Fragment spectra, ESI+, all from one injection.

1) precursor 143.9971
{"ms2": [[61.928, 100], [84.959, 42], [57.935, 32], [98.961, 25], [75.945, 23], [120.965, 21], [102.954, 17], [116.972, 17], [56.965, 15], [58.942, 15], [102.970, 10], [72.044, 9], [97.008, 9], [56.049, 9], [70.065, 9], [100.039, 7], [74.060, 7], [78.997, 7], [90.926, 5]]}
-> Reads as inorganic or metal-containing ion. Retention time: 9.6 min.

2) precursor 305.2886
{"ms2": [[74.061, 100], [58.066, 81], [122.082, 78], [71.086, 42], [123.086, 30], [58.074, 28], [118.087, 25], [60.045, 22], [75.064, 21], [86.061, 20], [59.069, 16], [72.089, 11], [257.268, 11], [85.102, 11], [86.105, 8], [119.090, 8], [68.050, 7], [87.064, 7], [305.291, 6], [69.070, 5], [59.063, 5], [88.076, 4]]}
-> Likely formula C17H37NO3 ([M+H]+, ion C17H38NO3+). The selected precursor is its M+1 isotope peak. Retention time: 9.5 min.

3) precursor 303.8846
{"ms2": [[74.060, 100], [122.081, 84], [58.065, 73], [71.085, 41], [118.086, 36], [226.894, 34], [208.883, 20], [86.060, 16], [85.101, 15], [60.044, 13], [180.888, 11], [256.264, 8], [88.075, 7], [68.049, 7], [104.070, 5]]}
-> Reads as inorganic or metal-containing ion. A better scan would help confirm this. Retention time: 9.5 min.

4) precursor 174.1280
{"ms2": [[132.080, 100, "C9H10N+ loss of C3H6"], [118.065, 65, "C8H8N+ loss of C4H8"], [55.934, 49], [144.081, 35, "C10H10N+ loss of C2H6"], [145.088, 32, "C10H11N+•"], [106.065, 29, "C7H8N+ loss of C5H8"], [174.128, 28, "C12H16N+ (precursor)"], [91.054, 25, "C7H7+ loss of C5H9N"], [72.937, 25], [158.096, 21, "C11H12N+ loss of CH4"], [117.057, 21, "C8H7N+•"], [159.104, 20, "C11H13N+•"], [56.935, 18], [71.929, 18], [57.070, 17, "C4H9+ loss of C8H7N"], [130.065, 17, "C9H8N+ loss of C3H8"], [130.966, 17], [107.950, 17], [131.073, 14, "C9H9N+•"], [90.947, 11], [79.054, 7, "C6H7+ loss of C6H9N"], [99.002, 6], [82.065, 6, "C5H8N+ loss of C7H8"], [73.938, 5], [129.953, 5], [77.038, 5, "C6H5+ loss of C6H11N"], [115.959, 5], [89.940, 5]]}
-> Likely formula C12H15N ([M+H]+, ion C12H16N+). Retention time: 9.4 min.
Structure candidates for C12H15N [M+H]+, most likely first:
  2,2,4-Trimethyl-1,2-dihydroquinoline, CC1=CC(C)(C)Nc2ccccc21: 46%
  2,2,3-trimethyl-1H-quinoline, CC1=Cc2ccccc2NC1(C)C: 6%
  other: 48%

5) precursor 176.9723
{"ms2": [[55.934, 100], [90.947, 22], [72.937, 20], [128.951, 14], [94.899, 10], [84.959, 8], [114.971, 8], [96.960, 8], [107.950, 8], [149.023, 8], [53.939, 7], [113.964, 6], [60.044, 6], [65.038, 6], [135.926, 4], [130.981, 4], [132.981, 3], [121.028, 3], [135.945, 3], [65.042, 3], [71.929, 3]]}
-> Reads as inorganic or metal-containing ion. Retention time: 9.4 min.

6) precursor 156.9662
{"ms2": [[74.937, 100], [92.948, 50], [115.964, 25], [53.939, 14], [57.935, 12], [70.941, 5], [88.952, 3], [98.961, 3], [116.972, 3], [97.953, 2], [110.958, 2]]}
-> Reads as inorganic or metal-containing ion. Retention time: 9.5 min.

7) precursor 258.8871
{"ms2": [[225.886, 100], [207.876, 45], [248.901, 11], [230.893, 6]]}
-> Reads as inorganic or metal-containing ion. A better scan would help confirm this. Retention time: 9.5 min.

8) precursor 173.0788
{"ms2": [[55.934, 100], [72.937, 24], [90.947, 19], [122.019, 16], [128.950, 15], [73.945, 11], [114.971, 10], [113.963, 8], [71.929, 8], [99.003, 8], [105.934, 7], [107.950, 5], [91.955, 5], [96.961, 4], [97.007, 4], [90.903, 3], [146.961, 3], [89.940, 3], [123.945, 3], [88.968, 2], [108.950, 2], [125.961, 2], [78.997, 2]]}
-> Reads as inorganic or metal-containing ion. Retention time: 9.4 min.

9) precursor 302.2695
{"ms2": [[102.055, 100, "C4H8NO2+"], [57.070, 23, "C4H9+"], [116.070, 13, "C5H10NO2+ loss of C12H26O"], [71.085, 12, "C5H11+"], [73.028, 4, "C3H5O2+"], [84.044, 4], [206.888, 4], [85.101, 3], [165.885, 3], [72.044, 3], [113.869, 2], [74.060, 2]]}
-> [M+H]+ of C17H35NO3; a weak lead is CCCCCCCCCCCCCNC(C(=O)O)C(C)O or something close to it. Class: Carboxylic acids and derivatives. Retention time: 9.5 min.
Structure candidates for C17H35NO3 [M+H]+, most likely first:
  CCCCCCCCCCCCCNC(C(=O)O)C(C)O: 59%
  other: 41%

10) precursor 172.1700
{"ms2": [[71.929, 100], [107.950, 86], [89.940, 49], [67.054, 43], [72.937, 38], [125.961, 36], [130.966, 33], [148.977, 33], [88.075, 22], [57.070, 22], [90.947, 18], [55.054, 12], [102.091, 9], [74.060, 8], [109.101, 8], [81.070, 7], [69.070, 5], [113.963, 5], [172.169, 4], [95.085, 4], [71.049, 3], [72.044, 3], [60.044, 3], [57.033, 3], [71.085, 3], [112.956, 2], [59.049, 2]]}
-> Best ion formula, uncertain: C10H22NO+. Some main peaks are unassigned, so the spectrum may be mixed. Retention time: 9.4 min.

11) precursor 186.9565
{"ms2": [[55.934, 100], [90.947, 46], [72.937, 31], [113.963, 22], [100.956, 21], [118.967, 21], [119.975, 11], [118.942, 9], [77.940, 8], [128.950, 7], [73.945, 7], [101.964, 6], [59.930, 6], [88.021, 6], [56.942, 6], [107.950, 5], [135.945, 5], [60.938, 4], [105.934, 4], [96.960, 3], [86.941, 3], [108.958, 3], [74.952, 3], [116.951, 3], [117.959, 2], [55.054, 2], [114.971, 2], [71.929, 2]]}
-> Reads as inorganic or metal-containing ion. Retention time: 9.5 min.

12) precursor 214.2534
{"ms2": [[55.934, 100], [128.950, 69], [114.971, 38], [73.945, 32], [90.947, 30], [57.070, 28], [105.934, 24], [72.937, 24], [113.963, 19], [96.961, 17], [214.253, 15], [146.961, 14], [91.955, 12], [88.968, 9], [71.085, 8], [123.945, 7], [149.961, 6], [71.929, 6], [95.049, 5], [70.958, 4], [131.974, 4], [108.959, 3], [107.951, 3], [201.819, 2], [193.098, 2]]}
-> Reads as inorganic or metal-containing ion. Retention time: 9.5 min.

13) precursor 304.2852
{"ms2": [[74.060, 100, "C3H8NO+"], [122.081, 85, "C4H12NO3+ loss of C13H26"], [58.065, 73, "C3H8N+"], [71.085, 41, "C5H11+"], [118.086, 33, "C5H12NO2+ loss of C12H26O"], [86.060, 16, "C4H8NO+"], [85.101, 16, "C6H13+"], [60.044, 15, "C2H6NO+"], [256.263, 8, "C16H34NO+ loss of CH4O2"], [68.049, 8, "C4H6N+"], [88.075, 7, "C4H10NO+"], [104.070, 7, "C4H10NO2+"], [226.893, 3], [304.285, 2, "C17H38NO3+ (precursor)"], [208.883, 2]]}
-> Likely formula C17H37NO3 ([M+H]+, ion C17H38NO3+). Retention time: 9.5 min.
Structure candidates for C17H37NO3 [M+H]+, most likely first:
  N,N-bis(2-hydroxyethyl)tridecan-1-amine oxide, CCCCCCCCCCCCC[N+]([O-])(CCO)CCO: 51%
  CCCCCCCCCCCC(C)[N+]([O-])(CCO)CCO (in silico): 3%
  other: 46%

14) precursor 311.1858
{"ms2": [[209.117, 100, "C12H17O3+ loss of C5H10O2"], [153.054, 21, "C8H9O3+ loss of C9H18O2"], [111.044, 12, "C6H7O2+"], [191.106, 9, "C12H15O2+ loss of C5H12O3"], [237.112, 6, "C13H17O4+ loss of C4H10O"], [181.122, 6, "C11H17O2+ loss of C6H10O3"], [125.059, 5, "C7H9O2+ loss of C10H18O3"], [83.049, 4], [181.049, 4], [135.044, 3]]}
-> Likely formula C17H26O5 ([M+H]+, ion C17H27O5+). Retention time: 9.6 min.

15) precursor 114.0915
{"ms2": [[72.937, 100], [114.091, 87, "C6H12NO+ (precursor)"], [79.054, 77, "C6H7+ loss of H2O + NH3"], [69.069, 53, "C5H9+ loss of CH3NO"], [90.947, 47], [55.054, 40, "C4H7+ loss of C2H5NO"], [96.080, 33, "C6H10N+ loss of H2O"], [58.065, 20, "C3H8N+ loss of C3H4O"], [55.018, 15, "C3H3O+ loss of C3H9N"], [68.049, 13, "C4H6N+ loss of C2H6O"], [67.054, 12, "C5H7+ loss of CH5NO"], [56.049, 9, "C3H6N+ loss of C3H6O"], [91.000, 9], [72.080, 8, "C4H10N+ loss of C2H2O"], [97.064, 8, "C6H9O+ loss of NH3"], [63.927, 7], [70.065, 7, "C4H8N+ loss of C2H4O"], [86.060, 6, "C4H8NO+ loss of C2H4"], [95.049, 6], [104.954, 6], [86.096, 5, "C5H12N+ loss of CO"], [100.006, 4], [108.958, 3], [71.085, 2], [70.048, 2], [77.038, 2], [103.946, 2], [71.049, 2]]}
-> Likely formula C6H11NO ([M+H]+, ion C6H12NO+). Retention time: 9.5 min.
Structure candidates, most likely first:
  Caprolactam, OC1=NCCCCC1 as [M+H]+: 12%
  Aminocaproic acid, NCCCCCC(=O)O as [M+H-H2O]+: 4%
  Leucine, CC(C)CC(N)C(=O)O as [M+H-H2O]+: 4%
  3-iminohexan-2-one, CCCC(=N)C(C)=O as [M+H]+: 3%
  other: 77%

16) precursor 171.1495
{"ms2": [[72.044, 100, "C3H6NO+ loss of C6H13N"], [88.952, 50], [55.054, 41, "C4H7+ loss of C5H12N2O"], [78.997, 25], [53.939, 22], [97.007, 18], [89.071, 17, "C3H9N2O+ loss of C6H10"], [83.085, 15, "C6H11+ loss of C3H8N2O"], [60.957, 8], [106.963, 8], [70.942, 6], [57.070, 6, "C4H9+ loss of C5H10N2O"], [72.937, 6], [126.955, 5], [73.028, 5], [113.964, 4], [120.024, 3], [71.950, 3], [94.061, 3], [71.929, 3], [130.966, 2]]}
-> [M+H]+ of C9H18N2O; best candidate, uncertain: 3-Cyclohexyl-1,1-dimethylurea, CN(C)C(=O)NC1CCCCC1. Retention time: 9.5 min.
Structure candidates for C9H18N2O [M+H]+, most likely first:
  3-Cyclohexyl-1,1-dimethylurea, CN(C)C(=O)NC1CCCCC1: 51%
  other: 49%

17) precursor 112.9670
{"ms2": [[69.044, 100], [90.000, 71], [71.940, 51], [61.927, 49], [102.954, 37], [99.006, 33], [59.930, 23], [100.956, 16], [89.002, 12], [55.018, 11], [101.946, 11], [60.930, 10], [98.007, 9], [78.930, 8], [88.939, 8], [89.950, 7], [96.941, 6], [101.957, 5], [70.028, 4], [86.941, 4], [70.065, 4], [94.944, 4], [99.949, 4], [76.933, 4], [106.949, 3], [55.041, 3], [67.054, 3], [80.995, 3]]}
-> Reads as inorganic or metal-containing ion. Retention time: 9.5 min.

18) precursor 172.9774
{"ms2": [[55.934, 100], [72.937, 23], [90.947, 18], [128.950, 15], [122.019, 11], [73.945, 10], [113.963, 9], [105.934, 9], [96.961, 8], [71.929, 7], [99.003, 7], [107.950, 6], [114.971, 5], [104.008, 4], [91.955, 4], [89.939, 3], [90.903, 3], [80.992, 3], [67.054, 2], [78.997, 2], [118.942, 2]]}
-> Reads as inorganic or metal-containing ion. Retention time: 9.4 min.

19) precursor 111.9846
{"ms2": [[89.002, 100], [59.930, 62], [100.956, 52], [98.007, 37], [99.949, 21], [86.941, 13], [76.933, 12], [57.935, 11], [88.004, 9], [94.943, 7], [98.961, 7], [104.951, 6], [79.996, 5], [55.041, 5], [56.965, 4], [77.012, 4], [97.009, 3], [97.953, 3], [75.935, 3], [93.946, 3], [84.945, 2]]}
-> Reads as inorganic or metal-containing ion. Retention time: 9.6 min.

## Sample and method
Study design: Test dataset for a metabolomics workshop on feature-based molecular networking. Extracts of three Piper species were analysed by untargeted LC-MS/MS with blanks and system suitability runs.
Sample metadata: method: Orbitrap ID-X, LC-MS/MS; run type: blank
Study: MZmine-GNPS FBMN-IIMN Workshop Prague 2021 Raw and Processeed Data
